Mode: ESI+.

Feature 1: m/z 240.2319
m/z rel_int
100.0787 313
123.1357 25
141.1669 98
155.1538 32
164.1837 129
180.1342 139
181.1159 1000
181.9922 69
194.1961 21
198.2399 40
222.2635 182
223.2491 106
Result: Ion formula probably C15H30NO+. A better scan would help confirm this. Some main peaks are unassigned, so the spectrum may be mixed. tR 4805 s.

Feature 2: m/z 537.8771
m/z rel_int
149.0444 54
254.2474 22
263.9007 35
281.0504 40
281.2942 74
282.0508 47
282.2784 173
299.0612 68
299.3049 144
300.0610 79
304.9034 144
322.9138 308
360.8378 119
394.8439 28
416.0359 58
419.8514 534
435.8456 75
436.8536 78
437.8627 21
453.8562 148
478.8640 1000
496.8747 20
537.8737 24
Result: Likely inorganic or metal-containing ion. tR 4859 s.

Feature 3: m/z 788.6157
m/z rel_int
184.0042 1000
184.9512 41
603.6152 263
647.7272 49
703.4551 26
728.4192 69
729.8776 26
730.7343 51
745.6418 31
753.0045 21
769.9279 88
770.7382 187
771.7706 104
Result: Ion formula probably C44H87NO8P+. tR 4797 s.

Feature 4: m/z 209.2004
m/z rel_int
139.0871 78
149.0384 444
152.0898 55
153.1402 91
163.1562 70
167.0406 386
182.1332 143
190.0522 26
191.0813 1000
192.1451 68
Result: Ion formula C13H25N2+; adduct and structure open. A better scan would help confirm this. Some main peaks are unassigned, so the spectrum may be mixed. tR 4851 s.

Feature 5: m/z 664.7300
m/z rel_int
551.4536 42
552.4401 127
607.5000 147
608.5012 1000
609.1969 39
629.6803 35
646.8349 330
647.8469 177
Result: Likely inorganic or metal-containing ion. A better scan would help confirm this. tR 4841 s.

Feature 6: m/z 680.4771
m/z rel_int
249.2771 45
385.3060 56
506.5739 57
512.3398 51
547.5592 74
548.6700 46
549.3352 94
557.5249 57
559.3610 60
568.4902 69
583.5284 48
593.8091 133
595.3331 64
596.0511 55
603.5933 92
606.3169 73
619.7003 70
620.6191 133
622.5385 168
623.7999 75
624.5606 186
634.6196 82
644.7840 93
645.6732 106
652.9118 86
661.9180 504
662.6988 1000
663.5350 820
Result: Ion formula C42H67NO4P+; adduct and structure open. This ion alone may not settle the call. tR 4846 s.

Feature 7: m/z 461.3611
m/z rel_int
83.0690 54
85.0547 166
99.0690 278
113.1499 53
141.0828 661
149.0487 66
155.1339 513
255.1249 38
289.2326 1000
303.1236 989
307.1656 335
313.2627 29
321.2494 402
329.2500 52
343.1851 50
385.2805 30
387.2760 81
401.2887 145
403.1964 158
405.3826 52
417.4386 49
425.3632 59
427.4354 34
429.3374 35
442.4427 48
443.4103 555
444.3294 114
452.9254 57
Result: Ion formula C29H49O4+; adduct and structure open. A better scan would help confirm this. Some main peaks are unassigned, so the spectrum may be mixed. tR 4836 s.

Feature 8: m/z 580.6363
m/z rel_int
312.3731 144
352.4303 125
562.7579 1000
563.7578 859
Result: Likely inorganic or metal-containing ion. A better scan would help confirm this. tR 4819 s.

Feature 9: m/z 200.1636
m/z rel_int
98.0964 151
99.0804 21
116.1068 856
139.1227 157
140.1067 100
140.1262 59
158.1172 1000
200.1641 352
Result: C11H22NO2+; most likely C11H21NO2 as [M+H]+. No structure assigned. tR 4842 s.
Peak assignments: 98.0964 C6H12N+; 116.1068 C6H14NO+ (C5H8O lost); 140.1067 C8H14NO+ (C3H8O lost); 158.1172 C8H16NO2+ (C3H6 lost); 200.1641 C11H22NO2+ (precursor)

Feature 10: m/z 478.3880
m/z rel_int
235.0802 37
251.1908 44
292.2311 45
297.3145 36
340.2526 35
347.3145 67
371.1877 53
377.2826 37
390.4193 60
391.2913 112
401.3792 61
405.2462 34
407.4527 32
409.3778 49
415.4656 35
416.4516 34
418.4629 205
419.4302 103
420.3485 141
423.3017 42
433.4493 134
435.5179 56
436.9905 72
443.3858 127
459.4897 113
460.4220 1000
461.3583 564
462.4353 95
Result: Ion formula probably C29H52NO4+. tR 4834 s.

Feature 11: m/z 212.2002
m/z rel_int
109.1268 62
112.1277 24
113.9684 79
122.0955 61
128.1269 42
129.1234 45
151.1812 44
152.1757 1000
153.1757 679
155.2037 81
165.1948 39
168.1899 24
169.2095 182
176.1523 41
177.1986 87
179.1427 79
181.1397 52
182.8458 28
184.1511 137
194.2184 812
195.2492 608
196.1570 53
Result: Ion formula probably C13H26NO+. A better scan would help confirm this. Some main peaks are unassigned, so the spectrum may be mixed. tR 4835 s.

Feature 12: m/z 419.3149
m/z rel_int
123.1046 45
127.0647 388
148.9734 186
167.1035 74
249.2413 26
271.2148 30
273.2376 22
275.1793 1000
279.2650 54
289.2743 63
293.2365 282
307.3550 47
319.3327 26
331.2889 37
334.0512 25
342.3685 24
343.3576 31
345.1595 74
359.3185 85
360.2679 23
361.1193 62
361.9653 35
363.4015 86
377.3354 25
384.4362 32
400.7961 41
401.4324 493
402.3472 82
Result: Ion formula probably C26H43O4+. A better scan would help confirm this. Some main peaks are unassigned, so the spectrum may be mixed. tR 4806 s.

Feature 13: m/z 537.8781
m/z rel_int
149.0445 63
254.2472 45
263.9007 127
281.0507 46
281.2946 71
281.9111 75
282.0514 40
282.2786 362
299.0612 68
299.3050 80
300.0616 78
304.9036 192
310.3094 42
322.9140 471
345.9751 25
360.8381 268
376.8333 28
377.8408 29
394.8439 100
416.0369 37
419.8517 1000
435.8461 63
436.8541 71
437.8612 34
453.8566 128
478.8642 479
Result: Likely inorganic or metal-containing ion. tR 4797 s.

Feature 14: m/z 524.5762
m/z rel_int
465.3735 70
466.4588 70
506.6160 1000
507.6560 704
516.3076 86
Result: Ion formula probably C35H74NO+. A better scan would help confirm this. tR 4815 s.

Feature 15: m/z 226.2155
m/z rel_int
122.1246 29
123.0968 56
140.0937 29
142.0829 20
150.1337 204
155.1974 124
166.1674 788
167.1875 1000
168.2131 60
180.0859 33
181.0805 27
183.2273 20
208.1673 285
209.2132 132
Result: Ion formula probably C14H28NO+. A better scan would help confirm this. Some main peaks are unassigned, so the spectrum may be mixed. tR 4842 s.

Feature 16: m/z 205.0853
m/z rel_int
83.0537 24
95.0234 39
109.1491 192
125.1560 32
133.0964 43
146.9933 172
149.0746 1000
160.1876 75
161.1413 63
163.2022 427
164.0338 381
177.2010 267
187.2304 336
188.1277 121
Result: Ion formula probably C12H13O3+. A better scan would help confirm this. Some main peaks are unassigned, so the spectrum may be mixed. tR 4832 s.

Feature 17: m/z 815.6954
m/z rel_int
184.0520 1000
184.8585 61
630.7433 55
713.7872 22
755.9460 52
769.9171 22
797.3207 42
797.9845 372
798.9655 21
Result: Likely the lipid SM 42:1;O2 (C47H95N2O6P, [M+H]+). A better scan would help confirm this. tR 4828 s.

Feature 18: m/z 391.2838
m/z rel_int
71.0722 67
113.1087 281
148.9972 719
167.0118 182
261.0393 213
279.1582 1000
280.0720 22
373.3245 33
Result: Ion formula C24H39O4+; adduct and structure open. A better scan would help confirm this. Some main peaks are unassigned, so the spectrum may be mixed. tR 4801 s.

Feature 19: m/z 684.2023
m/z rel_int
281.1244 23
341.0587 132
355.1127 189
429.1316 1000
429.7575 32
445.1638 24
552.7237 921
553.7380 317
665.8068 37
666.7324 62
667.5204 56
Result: Likely siloxane background ion. A better scan would help confirm this. tR 4816 s.

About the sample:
Source: Homo sapiens
Acquired on: LTQ Orbitrap Velos
This injection: time: 24 h; material: primary lung fibroblasts; treatment: mock infection (control); method: lipidomics LC-MS/MS, HSST3 column, positive mode
Project: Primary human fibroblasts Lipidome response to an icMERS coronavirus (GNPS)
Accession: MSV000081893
